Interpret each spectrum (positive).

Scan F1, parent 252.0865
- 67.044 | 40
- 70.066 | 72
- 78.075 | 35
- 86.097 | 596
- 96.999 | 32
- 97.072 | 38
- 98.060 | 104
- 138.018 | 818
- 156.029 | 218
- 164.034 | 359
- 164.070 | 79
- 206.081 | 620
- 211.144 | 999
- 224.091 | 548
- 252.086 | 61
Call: Composition C12H14NO5+; not identified further. A better scan would help confirm this. Estimated probability 0.95. Retention 1823 s.
Fragment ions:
  252.086: C12H14NO5+ precursor
  224.091: C11H14NO4+ loss of CO
  206.081: C11H12NO3+ loss of CH2O2
  164.070: C9H10NO2+ loss of C3H4O3
  164.034: C8H6NO3+ loss of C4H8O2
  156.029: C6H6NO4+ loss of C6H8O
  138.018: C6H4NO3+
  98.060: C5H8NO+
  70.066: C4H8N+
Structure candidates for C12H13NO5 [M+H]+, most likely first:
  CC(C)C1CC(=O)Oc2cc(C(=O)O)[nH]c(=O)c21 (in silico) (0.14)
  Pyranonigrin F, CCCC=Cc1oc2c(c(=O)c1O)C(=O)NC2O (0.05)
  not listed (0.81)

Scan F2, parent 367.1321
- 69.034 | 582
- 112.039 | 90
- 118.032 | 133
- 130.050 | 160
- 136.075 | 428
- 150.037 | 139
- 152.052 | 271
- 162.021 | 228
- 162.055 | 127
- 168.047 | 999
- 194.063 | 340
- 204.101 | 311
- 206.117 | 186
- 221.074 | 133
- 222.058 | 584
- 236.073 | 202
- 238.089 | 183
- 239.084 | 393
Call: Ion formula probably C17H23N2O5S+. Estimated probability 0.67. Retention 1824 s.
Fragment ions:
  239.084: C11H15N2O2S+
  238.089: C12H16NO2S+
  236.073: C12H14NO2S+
  222.058: C11H12NO2S+
  221.074: C11H13N2OS+
  206.117: C12H16NO2+
  204.101: C12H14NO2+
  194.063: C10H12NOS+
  168.047: C8H10NOS+
  162.055: C9H8NO2+
  162.021: C5H8NO3S+
  152.052: C8H10NS+
  150.037: C8H8NS+
  136.075: C8H10NO+
  130.050: C5H8NO3+
  118.032: C4H8NOS+
  112.039: C5H6NO2+
  69.034: C4H5O+

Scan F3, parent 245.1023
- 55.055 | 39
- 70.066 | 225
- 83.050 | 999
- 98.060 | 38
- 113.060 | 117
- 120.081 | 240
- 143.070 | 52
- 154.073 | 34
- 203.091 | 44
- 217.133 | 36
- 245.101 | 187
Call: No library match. Tentative formulas, best first: C12H13N4O2+ 0.27. Precursor loses C5H8O4 to 113.060, C6H10O5 to 83.050. Low-mass fragments fit 120.081 C8H10N+, 70.066 C4H8N+. Commonly read as 120.081 (phenylalanine immonium), 70.066 (proline immonium), though other structures fit. Retention 1824 s.

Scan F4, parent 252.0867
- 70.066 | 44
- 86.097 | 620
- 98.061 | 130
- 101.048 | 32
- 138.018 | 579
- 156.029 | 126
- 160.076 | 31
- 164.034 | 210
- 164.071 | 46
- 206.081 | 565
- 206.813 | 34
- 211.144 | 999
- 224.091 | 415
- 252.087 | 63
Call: Composition C12H14NO5+; not identified further. A better scan would help confirm this. Estimated probability 0.95. Retention 1824 s.
Fragment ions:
  252.087: C12H14NO5+ precursor
  224.091: C11H14NO4+ loss of CO
  206.081: C11H12NO3+ loss of CH2O2
  164.071: C9H10NO2+ loss of C3H4O3
  164.034: C8H6NO3+ loss of C4H8O2
  156.029: C6H6NO4+ loss of C6H8O
  138.018: C6H4NO3+
  98.061: C5H8NO+
  70.066: C4H8N+
Structure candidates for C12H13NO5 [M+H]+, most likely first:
  CC(C)C1CC(=O)Oc2cc(C(=O)O)[nH]c(=O)c21 (in silico) (0.14)
  Pyranonigrin F, CCCC=Cc1oc2c(c(=O)c1O)C(=O)NC2O (0.05)
  not listed (0.81)

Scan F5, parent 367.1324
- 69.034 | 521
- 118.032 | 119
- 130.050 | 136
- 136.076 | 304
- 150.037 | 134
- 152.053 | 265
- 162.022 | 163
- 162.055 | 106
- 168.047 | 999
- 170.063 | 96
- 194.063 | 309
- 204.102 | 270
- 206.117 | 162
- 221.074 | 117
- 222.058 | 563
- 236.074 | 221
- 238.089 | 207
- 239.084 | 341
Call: Ion C17H23N2O5S+, likely [M+H]+ of C17H22N2O5S; structure open. Likely class: Carboxylic acids and derivatives. Estimated probability 0.90. Retention 1825 s.
Fragment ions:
  239.084: C11H15N2O2S+
  238.089: C12H16NO2S+
  236.074: C12H14NO2S+
  222.058: C11H12NO2S+
  221.074: C11H13N2OS+
  206.117: C12H16NO2+
  204.102: C12H14NO2+
  194.063: C10H12NOS+
  170.063: C8H12NOS+
  168.047: C8H10NOS+
  162.055: C9H8NO2+
  162.022: C5H8NO3S+
  152.053: C8H10NS+
  150.037: C8H8NS+
  136.076: C8H10NO+
  130.050: C5H8NO3+
  118.032: C4H8NOS+
  69.034: C4H5O+

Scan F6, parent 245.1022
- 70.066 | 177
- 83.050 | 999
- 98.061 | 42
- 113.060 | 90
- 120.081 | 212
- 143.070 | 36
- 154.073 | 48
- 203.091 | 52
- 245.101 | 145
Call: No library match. Tentative formulas, best first: C12H13N4O2+ 0.27. Precursor loses C6H10O5 to 83.050. Low-mass fragments fit 120.081 C8H10N+, 70.066 C4H8N+. Commonly read as 120.081 (phenylalanine immonium), 70.066 (proline immonium), though other structures fit. Retention 1825 s.

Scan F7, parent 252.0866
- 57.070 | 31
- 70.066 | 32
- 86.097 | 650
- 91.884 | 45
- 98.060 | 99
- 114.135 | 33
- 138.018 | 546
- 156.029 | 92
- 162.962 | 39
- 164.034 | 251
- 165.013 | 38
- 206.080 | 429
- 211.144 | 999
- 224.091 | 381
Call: Composition C12H14NO5+; not identified further. A better scan would help confirm this. Retention 1826 s.

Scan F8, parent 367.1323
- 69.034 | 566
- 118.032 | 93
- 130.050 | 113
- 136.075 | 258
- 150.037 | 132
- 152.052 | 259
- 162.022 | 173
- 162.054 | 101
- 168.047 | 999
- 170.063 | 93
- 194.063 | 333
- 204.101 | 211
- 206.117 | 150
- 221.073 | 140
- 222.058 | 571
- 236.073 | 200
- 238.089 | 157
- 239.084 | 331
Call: Ion formula probably C17H23N2O5S+. Estimated probability 0.67. Retention 1826 s.
Fragment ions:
  239.084: C11H15N2O2S+
  238.089: C12H16NO2S+
  236.073: C12H14NO2S+
  222.058: C11H12NO2S+
  221.073: C11H13N2OS+
  206.117: C12H16NO2+
  204.101: C12H14NO2+
  194.063: C10H12NOS+
  170.063: C8H12NOS+
  168.047: C8H10NOS+
  162.054: C9H8NO2+
  162.022: C5H8NO3S+
  152.052: C8H10NS+
  150.037: C8H8NS+
  136.075: C8H10NO+
  130.050: C5H8NO3+
  118.032: C4H8NOS+
  69.034: C4H5O+

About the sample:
Organism: Streptomyces coelicolor
Mass spectrometer: Diones UltiMate 3000
Preparation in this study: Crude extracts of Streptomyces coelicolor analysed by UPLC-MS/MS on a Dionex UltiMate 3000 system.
Project: Streptomyces data August 2019
MassIVE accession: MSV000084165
